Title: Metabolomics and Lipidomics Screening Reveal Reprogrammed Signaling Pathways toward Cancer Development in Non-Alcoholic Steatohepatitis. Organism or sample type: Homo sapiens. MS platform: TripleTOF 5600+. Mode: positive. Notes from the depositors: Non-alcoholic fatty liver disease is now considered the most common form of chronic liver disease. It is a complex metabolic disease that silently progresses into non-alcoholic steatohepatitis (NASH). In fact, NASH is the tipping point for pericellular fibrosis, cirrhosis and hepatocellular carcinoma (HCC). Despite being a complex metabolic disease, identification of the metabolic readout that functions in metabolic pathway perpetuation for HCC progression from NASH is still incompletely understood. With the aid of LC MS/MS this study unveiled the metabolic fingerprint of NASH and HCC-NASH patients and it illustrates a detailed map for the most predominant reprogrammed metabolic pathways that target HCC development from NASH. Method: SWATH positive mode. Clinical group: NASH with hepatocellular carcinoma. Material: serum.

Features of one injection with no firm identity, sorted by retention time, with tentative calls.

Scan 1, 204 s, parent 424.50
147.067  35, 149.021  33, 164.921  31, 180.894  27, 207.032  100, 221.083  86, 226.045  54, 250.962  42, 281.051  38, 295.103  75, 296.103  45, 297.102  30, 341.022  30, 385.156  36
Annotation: Likely siloxane background ion. This scan alone may not settle the call.

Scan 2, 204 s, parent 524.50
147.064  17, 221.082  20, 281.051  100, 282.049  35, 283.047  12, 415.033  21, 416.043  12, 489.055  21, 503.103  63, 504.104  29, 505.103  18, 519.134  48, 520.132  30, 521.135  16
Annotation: Likely siloxane background ion.

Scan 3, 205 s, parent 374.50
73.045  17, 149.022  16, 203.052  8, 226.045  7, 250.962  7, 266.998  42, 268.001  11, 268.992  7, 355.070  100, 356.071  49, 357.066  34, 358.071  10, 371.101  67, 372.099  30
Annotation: Likely siloxane background ion. This scan alone may not settle the call.

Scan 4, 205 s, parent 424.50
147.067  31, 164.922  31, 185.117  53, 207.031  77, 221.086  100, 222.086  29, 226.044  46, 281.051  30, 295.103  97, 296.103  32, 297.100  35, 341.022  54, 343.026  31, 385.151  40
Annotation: Likely siloxane background ion. This scan alone may not settle the call.

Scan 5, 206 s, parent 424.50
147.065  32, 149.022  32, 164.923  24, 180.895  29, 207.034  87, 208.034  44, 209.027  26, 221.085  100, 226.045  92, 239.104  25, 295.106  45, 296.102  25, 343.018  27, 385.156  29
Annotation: Likely siloxane background ion. This scan alone may not settle the call.

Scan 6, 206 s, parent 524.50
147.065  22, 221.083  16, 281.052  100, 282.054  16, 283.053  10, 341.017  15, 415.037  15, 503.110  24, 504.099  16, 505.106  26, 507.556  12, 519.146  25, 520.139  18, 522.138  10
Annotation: Likely siloxane background ion.

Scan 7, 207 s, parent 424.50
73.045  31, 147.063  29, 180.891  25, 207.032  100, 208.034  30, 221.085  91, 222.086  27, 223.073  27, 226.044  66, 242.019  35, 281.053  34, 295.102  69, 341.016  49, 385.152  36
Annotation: Likely siloxane background ion. This scan alone may not settle the call.

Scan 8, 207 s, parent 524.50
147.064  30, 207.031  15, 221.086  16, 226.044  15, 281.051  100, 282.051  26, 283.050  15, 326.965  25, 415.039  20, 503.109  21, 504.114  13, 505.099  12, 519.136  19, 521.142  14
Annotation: Likely siloxane background ion.

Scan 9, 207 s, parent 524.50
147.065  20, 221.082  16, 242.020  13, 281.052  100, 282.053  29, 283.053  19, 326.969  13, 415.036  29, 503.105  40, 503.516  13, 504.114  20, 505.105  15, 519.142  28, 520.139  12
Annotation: Likely siloxane background ion.

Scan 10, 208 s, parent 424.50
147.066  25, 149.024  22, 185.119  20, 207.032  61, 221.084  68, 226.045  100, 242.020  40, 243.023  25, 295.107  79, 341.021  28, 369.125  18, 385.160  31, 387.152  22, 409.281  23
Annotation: Likely siloxane background ion. This scan alone may not settle the call.

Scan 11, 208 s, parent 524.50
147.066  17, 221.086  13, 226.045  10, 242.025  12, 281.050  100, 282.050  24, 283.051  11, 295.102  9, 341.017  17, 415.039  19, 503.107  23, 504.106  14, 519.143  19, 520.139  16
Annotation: Likely siloxane background ion.

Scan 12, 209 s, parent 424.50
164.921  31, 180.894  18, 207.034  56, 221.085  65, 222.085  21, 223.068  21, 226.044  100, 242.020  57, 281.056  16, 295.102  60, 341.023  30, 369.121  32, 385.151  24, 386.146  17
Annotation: Likely siloxane background ion. This scan alone may not settle the call.

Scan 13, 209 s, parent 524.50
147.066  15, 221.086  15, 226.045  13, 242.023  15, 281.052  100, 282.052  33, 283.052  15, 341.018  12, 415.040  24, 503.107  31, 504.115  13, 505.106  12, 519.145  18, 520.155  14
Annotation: Likely siloxane background ion.

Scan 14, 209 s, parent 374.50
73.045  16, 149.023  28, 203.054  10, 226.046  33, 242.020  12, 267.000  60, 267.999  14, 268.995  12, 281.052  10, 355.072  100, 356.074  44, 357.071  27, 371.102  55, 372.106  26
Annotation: Likely siloxane background ion. This scan alone may not settle the call.

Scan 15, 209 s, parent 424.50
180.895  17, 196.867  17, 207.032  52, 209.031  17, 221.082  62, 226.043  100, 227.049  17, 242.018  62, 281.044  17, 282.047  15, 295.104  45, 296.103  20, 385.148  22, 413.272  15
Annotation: Likely siloxane background ion. This scan alone may not settle the call.

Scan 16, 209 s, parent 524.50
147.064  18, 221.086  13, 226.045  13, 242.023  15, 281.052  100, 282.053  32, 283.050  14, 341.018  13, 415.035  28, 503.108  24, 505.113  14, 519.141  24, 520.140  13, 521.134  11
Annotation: Likely siloxane background ion.

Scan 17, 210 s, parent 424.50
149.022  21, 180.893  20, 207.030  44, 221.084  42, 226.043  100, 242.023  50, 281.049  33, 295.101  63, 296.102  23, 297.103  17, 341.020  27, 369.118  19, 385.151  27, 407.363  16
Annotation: Likely siloxane background ion. This scan alone may not settle the call.

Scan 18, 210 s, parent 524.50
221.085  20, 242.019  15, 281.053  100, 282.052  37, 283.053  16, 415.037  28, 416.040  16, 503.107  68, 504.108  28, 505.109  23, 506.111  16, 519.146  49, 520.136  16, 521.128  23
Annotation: Likely siloxane background ion.

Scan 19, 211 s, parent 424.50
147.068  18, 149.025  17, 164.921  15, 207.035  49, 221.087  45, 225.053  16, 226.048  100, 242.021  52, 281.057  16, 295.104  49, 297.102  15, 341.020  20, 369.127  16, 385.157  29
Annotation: Likely siloxane background ion. This scan alone may not settle the call.

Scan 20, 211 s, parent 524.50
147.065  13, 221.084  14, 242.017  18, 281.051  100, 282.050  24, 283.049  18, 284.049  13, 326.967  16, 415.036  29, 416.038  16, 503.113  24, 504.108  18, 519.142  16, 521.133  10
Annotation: Likely siloxane background ion.

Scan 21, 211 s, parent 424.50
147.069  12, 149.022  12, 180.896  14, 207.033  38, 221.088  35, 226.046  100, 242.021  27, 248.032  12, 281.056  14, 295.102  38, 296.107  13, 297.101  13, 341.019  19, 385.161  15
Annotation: Likely siloxane background ion. This scan alone may not settle the call.

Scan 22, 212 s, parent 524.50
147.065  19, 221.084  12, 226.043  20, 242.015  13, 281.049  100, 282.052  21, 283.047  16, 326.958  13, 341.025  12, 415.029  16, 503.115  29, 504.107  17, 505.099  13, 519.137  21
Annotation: Likely siloxane background ion. This scan alone may not settle the call.

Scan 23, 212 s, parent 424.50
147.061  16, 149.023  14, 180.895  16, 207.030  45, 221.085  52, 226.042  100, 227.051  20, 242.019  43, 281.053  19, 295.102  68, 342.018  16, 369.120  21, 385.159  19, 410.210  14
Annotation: Likely siloxane background ion. This scan alone may not settle the call.

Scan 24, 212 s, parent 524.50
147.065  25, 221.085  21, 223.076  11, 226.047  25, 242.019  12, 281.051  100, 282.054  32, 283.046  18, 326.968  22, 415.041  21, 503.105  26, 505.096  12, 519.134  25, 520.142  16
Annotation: Likely siloxane background ion.

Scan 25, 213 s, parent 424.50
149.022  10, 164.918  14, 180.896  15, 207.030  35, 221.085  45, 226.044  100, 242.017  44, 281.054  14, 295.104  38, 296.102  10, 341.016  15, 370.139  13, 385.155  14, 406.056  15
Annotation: Likely siloxane background ion. This scan alone may not settle the call.

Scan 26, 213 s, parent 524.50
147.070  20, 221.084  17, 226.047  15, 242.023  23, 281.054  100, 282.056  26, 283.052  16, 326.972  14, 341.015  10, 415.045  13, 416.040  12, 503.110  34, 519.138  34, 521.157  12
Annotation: Likely siloxane background ion.

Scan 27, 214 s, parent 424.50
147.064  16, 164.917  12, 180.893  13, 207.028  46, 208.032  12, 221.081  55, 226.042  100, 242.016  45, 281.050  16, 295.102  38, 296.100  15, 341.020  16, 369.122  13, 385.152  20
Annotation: Likely siloxane background ion. This scan alone may not settle the call.

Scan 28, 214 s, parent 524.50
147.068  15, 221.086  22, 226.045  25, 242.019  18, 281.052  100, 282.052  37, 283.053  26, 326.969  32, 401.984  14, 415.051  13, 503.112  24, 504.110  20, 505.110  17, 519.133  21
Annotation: Likely siloxane background ion. This scan alone may not settle the call.

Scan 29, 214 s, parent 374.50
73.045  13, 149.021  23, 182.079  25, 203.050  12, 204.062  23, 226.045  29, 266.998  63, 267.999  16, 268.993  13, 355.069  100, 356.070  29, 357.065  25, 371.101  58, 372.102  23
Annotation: Likely siloxane background ion. This scan alone may not settle the call.
